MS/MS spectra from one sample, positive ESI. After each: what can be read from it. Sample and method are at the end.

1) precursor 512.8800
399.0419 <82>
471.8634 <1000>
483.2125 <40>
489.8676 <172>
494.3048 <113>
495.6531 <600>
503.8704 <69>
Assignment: Reads as inorganic or metal-containing ion. This scan alone may not settle the call. Estimated probability 0.78. tR 399 s.

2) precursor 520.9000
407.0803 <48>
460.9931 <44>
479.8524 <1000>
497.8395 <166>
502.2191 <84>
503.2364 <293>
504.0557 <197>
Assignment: Reads as inorganic or metal-containing ion. This scan alone may not settle the call. Estimated probability 0.78. tR 393 s.

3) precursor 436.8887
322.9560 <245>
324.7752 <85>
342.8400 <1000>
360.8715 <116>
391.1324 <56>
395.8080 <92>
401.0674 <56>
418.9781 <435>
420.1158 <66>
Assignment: Reads as inorganic or metal-containing ion. This scan alone may not settle the call. Estimated probability 0.78. tR 383 s.

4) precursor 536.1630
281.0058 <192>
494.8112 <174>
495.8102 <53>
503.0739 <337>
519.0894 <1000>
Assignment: Reads as siloxane background ion. This scan alone may not settle the call. Estimated probability 0.93. tR 397 s.

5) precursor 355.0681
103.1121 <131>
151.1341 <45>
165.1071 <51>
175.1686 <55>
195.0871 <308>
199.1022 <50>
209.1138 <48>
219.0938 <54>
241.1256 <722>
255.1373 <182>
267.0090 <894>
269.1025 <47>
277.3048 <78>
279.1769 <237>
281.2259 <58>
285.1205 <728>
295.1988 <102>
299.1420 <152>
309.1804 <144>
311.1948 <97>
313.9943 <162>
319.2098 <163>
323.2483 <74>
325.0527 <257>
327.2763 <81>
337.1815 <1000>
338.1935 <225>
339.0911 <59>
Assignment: Reads as siloxane background ion. This scan alone may not settle the call. Estimated probability 0.93. tR 401 s.

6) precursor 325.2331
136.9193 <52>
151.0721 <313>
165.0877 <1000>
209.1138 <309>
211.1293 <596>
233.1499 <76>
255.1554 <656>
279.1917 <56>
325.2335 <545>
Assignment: Candidate ion formulas, none certain: C17H34NaO4+ (score 0.22, explains 81%). tR 405 s.

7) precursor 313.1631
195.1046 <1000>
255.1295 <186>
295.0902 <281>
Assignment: Best ion formula, uncertain: C16H25O6+. This scan alone may not settle the call. Much of the strong signal is not assigned to this ion. tR 386 s.

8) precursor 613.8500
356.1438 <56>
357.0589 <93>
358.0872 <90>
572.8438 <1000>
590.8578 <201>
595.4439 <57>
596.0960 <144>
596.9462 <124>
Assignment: Reads as inorganic or metal-containing ion. This scan alone may not settle the call. Estimated probability 0.78. tR 390 s.

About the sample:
Species: Homo sapiens
Acquired on: LTQ Orbitrap Velos
Preparation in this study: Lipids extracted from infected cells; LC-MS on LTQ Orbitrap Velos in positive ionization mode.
Sample: time: 48 h post-infection; dose: MOI 5; treatment: icSARS-CoV infection; method: lipidomics, positive ionization, LTQ Orbitrap Velos; strain: 2B4; material: cells
Data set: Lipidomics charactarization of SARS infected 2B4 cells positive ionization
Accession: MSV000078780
